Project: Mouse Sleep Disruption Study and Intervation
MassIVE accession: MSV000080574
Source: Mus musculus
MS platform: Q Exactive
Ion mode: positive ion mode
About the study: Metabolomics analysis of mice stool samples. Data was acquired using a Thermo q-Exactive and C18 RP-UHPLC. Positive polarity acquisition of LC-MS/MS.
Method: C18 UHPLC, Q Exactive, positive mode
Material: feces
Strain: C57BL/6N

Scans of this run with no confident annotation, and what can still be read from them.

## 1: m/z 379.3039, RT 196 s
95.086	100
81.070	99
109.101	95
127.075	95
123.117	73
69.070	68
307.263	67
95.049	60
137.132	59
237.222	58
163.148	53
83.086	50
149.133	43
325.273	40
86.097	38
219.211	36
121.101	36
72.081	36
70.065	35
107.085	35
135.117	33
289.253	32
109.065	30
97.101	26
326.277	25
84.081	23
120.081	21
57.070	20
Best ion formula, uncertain: C23H40NO3+. The selected precursor is its M+1 isotope peak. Confidence 0.74.

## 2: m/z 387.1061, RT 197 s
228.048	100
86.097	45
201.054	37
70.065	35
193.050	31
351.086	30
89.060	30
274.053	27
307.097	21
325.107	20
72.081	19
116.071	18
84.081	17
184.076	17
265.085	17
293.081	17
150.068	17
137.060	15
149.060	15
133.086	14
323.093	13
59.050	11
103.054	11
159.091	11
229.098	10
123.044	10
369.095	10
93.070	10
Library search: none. Candidate ion formulas, none certain: C12H23N2O10S+ (95% of fragment height). Mass differences fit 2 H2O to 351.086. Low-mass fragments fit 159.091 C10H11N2+, 133.086 C6H13O3+, 116.071 C5H10NO2+, 103.054 C8H7+, 93.070 C7H9+, 89.060 C4H9O2+, 86.097 C5H12N+, 84.081 C5H10N+, 72.081 C4H10N+, 70.065 C4H8N+, 59.050 C3H7O+.

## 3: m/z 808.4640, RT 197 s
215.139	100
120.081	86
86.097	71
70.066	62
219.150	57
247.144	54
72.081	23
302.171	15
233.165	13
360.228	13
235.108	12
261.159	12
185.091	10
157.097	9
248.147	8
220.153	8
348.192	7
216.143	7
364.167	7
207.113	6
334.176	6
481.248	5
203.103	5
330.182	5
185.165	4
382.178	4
Best ion formula, uncertain: C42H62N7O9+. Confidence 0.59.
Fragment ions: 481.248: C31H33N2O3+ | 364.167: C21H22N3O3+ | 360.228: C20H30N3O3+ | 334.176: C17H24N3O4+ | 330.182: C18H24N3O3+ | 302.171: C13H24N3O5+ | 261.159: C15H21N2O2+ | 247.144: C14H19N2O2+ | 235.108: C12H15N2O3+ | 233.165: C14H21N2O+ | 219.150: C13H19N2O+ | 215.139: C10H19N2O3+ | 207.113: C11H15N2O2+ | 203.103: C8H15N2O4+ | 185.165: C10H21N2O+ | 185.091: C8H13N2O3+ | 157.097: C7H13N2O2+ | 86.097: C5H12N+ | 72.081: C4H10N+ | 70.066: C4H8N+

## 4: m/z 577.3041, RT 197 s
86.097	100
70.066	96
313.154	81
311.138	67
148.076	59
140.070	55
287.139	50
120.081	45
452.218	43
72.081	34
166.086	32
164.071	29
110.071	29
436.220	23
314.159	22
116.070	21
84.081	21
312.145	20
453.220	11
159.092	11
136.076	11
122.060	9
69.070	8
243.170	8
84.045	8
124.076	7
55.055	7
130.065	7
Best ion formula, uncertain: C32H41N4O6+. Confidence 0.56.
Fragment ions: 452.218: C25H30N3O5+ (loss of C7H11NO) | 313.154: C18H21N2O3+ | 312.145: C15H22NO6+ | 311.138: C18H19N2O3+ | 287.139: C16H19N2O3+ | 243.170: C12H23N2O3+ | 166.086: C9H12NO2+ | 164.071: C9H10NO2+ | 159.092: C10H11N2+ | 148.076: C9H10NO+ | 140.070: C7H10NO2+ | 136.076: C8H10NO+ | 130.065: C9H8N+ | 124.076: C7H10NO+ | 122.060: C7H8NO+ | 116.070: C5H10NO2+ | 110.071: C5H8N3+ | 86.097: C5H12N+ | 84.081: C5H10N+ | 84.045: C4H6NO+ | 72.081: C4H10N+ | 70.066: C4H8N+ | 69.070: C5H9+ | 55.055: C4H7+

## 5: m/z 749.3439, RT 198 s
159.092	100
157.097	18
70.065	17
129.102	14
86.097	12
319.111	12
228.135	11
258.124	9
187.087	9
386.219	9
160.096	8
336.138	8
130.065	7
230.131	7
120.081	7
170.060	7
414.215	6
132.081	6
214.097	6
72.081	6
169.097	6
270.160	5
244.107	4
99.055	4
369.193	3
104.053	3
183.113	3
[M+H]+ of C37H48N8O7S; a weak lead is CSCCC(NC(=O)C(Cc1c[nH]c2ccccc12)NC(=O)C(Cc1c[nH]c2ccccc12)NC(=O)C(C)NC(=O)C(NC(=O)CN)C(C)C)C(=O)O or something close to it. Confidence 0.52.
Candidates for C37H48N8O7S [M+H]+, with the chance of each: 25% CSCCC(NC(=O)C(Cc1c[nH]c2ccccc12)NC(=O)C(Cc1c[nH]c2ccccc12)NC(=O)C(C)NC(=O)C(NC(=O)CN)C(C)C)C(=O)O | 75% other
Fragment ions: 228.135: C10H18N3O3+ | 187.087: C11H11N2O+ | 159.092: C10H11N2+ | 157.097: C7H13N2O2+ | 132.081: C9H10N+ | 130.065: C9H8N+ | 129.102: C6H13N2O+ | 86.097: C5H12N+ | 72.081: C4H10N+ | 70.065: C4H8N+

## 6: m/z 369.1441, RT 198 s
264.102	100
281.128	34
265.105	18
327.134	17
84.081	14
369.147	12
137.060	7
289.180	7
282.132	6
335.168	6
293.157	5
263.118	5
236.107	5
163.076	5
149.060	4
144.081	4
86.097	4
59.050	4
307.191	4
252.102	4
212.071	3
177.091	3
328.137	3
C20H21N2O5+; most likely C20H20N2O5 as [M+H]+. No structure assigned. Confidence 0.74.
Candidates for C20H20N2O5 [M+H]+, with the chance of each: 15% CC(=O)NC(CCCCN1C(=O)c2cccc3cccc(c23)C1=O)C(=O)O (in silico) | 85% other
Fragment ions: 369.147: C20H21N2O5+ (precursor) | 327.134: C18H19N2O4+ (loss of C2H2O) | 281.128: C17H17N2O2+ (loss of C3H4O3) | 264.102: C17H14NO2+ (loss of C3H7NO3) | 263.118: C17H15N2O+ (loss of C3H6O4) | 236.107: C16H14NO+ (loss of C4H7NO4) | 163.076: C10H11O2+ | 149.060: C9H9O2+ | 137.060: C8H9O2+ | 84.081: C5H10N+

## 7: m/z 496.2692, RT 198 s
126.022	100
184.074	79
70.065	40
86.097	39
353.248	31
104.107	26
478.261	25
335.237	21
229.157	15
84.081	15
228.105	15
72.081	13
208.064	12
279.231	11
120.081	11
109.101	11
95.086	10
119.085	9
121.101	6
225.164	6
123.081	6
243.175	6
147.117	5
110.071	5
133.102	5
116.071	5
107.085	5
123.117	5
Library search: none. Candidate ion formulas, none certain: C21H42N3O8S+ (100% of fragment height). Mass differences fit H2O to 478.261. Low-mass fragments fit 147.117 C11H15+, 123.081 C8H11O+, 121.101 C9H13+, 119.085 C9H11+, 110.071 C5H8N3+, 109.101 C8H13+, 104.107 C5H14NO+, 95.086 C7H11+, 86.097 C5H12N+, 84.081 C5H10N+, 72.081 C4H10N+, 70.065 C4H8N+.

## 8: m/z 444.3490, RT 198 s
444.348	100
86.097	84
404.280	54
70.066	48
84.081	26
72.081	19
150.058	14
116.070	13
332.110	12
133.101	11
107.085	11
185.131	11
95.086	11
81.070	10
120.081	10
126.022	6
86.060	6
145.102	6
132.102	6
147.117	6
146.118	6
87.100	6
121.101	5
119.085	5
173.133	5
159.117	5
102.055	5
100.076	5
Best ion formula, uncertain: C28H46NO3+. Confidence 0.72.
Fragment ions: 444.348: C28H46NO3+ (precursor) | 173.133: C13H17+ | 159.117: C12H15+ | 147.117: C11H15+ | 146.118: C7H16NO2+ | 145.102: C11H13+ | 133.101: C10H13+ | 132.102: C6H14NO2+ | 121.101: C9H13+ | 119.085: C9H11+ | 116.070: C5H10NO2+ | 107.085: C8H11+ | 102.055: C4H8NO2+ | 100.076: C5H10NO+ | 95.086: C7H11+ | 86.097: C5H12N+ | 86.060: C4H8NO+ | 84.081: C5H10N+ | 81.070: C6H9+ | 72.081: C4H10N+ | 70.066: C4H8N+

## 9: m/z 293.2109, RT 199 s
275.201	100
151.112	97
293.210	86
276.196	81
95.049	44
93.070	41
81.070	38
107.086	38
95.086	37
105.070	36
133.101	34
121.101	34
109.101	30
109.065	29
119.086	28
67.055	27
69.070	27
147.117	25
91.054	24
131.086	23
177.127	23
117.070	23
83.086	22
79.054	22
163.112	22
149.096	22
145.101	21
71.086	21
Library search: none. No formula scored well. Mass differences fit H2O to 275.201. Low-mass fragments fit 149.096 C10H13O+, 147.117 C11H15+, 145.101 C11H13+, 133.101 C10H13+, 131.086 C10H11+, 121.101 C9H13+, 119.086 C9H11+, 117.070 C9H9+, 109.101 C8H13+, 107.086 C8H11+, 105.070 C8H9+, 95.086 C7H11+, 93.070 C7H9+, 91.054 C7H7+, 83.086 C6H11+, 81.070 C6H9+, 79.054 C6H7+, 71.086 C5H11+, 69.070 C5H9+, 67.055 C5H7+.

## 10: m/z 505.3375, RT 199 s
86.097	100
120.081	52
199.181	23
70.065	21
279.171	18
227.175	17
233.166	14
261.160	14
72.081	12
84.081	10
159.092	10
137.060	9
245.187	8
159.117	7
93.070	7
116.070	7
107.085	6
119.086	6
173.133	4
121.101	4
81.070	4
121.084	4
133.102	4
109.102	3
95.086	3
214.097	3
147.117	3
C27H45N4O5+; most likely C27H44N4O5 as [M+H]+. No structure assigned. Confidence 0.85.
Candidates for C27H44N4O5 [M+H]+, with the chance of each: 14% CC(C)CC(N)C(=O)NC(CC(C)C)C(=O)NC(Cc1ccccc1)C(=O)NC(CC(C)C)C(=O)O | 86% other
Fragment ions: 279.171: C15H23N2O3+ | 261.160: C15H21N2O2+ | 245.187: C12H25N2O3+ | 233.166: C14H21N2O+ | 227.175: C12H23N2O2+ | 199.181: C11H23N2O+ | 173.133: C13H17+ | 159.117: C12H15+ | 159.092: C10H11N2+ | 137.060: C8H9O2+ | 121.101: C9H13+ | 119.086: C9H11+ | 116.070: C5H10NO2+ | 107.085: C8H11+ | 93.070: C7H9+ | 86.097: C5H12N+ | 84.081: C5H10N+ | 72.081: C4H10N+ | 70.065: C4H8N+

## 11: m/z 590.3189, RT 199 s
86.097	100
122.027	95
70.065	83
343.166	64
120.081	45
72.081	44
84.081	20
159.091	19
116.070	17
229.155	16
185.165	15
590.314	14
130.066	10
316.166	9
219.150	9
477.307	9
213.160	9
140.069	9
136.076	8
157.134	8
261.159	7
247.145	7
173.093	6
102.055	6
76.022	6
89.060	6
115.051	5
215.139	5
Best ion formula, uncertain: C34H44N3O6+. This scan alone may not settle the call. Confidence 0.67.
Candidates for C34H43N3O6 [M+H]+, with the chance of each: 12% O=C(CCc1ccc(O)cc1)NCCCCN(CCCNC(=O)CCc1ccc(O)cc1)C(=O)CCc1ccc(O)cc1 (in silico) | 88% other
Fragment ions: 343.166: C19H23N2O4+ | 316.166: C17H22N3O3+ | 261.159: C15H21N2O2+ | 247.145: C14H19N2O2+ | 229.155: C11H21N2O3+ | 219.150: C13H19N2O+ | 215.139: C10H19N2O3+ | 213.160: C11H21N2O2+ | 185.165: C10H21N2O+ | 173.093: C7H13N2O3+ | 159.091: C10H11N2+ | 157.134: C8H17N2O+ | 136.076: C8H10NO+ | 130.066: C9H8N+ | 116.070: C5H10NO2+ | 115.051: C4H7N2O2+ | 102.055: C4H8NO2+ | 86.097: C5H12N+ | 84.081: C5H10N+ | 72.081: C4H10N+ | 70.065: C4H8N+

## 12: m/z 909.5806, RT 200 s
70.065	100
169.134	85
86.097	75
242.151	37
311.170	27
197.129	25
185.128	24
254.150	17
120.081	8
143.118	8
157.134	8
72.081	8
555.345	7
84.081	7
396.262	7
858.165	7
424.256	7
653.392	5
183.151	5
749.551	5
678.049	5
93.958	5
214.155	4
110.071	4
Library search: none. No formula scored well. Low-mass fragments fit 143.118 C7H15N2O+, 86.097 C5H12N+, 84.081 C5H10N+, 72.081 C4H10N+, 70.065 C4H8N+.

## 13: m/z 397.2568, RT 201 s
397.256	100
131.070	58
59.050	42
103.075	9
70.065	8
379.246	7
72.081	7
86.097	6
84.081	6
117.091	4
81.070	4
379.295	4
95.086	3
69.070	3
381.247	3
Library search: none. No formula scored well. Mass differences fit H2O to 379.246. Low-mass fragments fit 95.086 C7H11+, 86.097 C5H12N+, 84.081 C5H10N+, 81.070 C6H9+, 72.081 C4H10N+, 70.065 C4H8N+, 69.070 C5H9+, 59.050 C3H7O+.

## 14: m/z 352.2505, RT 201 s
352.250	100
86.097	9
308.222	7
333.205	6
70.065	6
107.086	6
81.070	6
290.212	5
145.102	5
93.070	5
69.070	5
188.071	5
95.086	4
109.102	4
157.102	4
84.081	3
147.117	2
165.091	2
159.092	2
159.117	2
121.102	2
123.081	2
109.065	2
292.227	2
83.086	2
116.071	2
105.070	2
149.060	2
Best ion formula, uncertain: C20H34NO4+. Confidence 0.80.
Fragment ions: 352.250: C20H34NO4+ (precursor) | 308.222: C18H30NO3+ (loss of C2H4O) | 292.227: C18H30NO2+ (loss of C2H4O2) | 290.212: C18H28NO2+ (loss of C2H6O2) | 188.071: C11H10NO2+ (loss of C9H24O2) | 165.091: C10H13O2+ (loss of C10H21NO2) | 159.117: C12H15+ (loss of C8H19NO4) | 157.102: C12H13+ (loss of C8H21NO4) | 149.060: C9H9O2+ | 147.117: C11H15+ | 145.102: C11H13+ | 123.081: C8H11O+ | 121.102: C9H13+ | 116.071: C5H10NO2+ | 109.102: C8H13+ | 109.065: C7H9O+ | 107.086: C8H11+ | 105.070: C8H9+ | 95.086: C7H11+ | 93.070: C7H9+ | 86.097: C5H12N+ | 84.081: C5H10N+ | 83.086: C6H11+ | 81.070: C6H9+ | 70.065: C4H8N+ | 69.070: C5H9+

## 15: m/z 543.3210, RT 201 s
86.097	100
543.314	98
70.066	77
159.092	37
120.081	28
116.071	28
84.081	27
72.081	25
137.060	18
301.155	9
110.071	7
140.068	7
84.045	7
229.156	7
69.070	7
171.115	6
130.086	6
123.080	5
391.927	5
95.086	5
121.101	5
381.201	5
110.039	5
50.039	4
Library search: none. Candidate ion formulas, none certain: C34H43N2O4+ (87% of fragment height). Low-mass fragments fit 159.092 C10H11N2+, 116.071 C5H10NO2+, 86.097 C5H12N+, 84.081 C5H10N+, 84.045 C4H6NO+, 72.081 C4H10N+, 70.066 C4H8N+, 69.070 C5H9+.
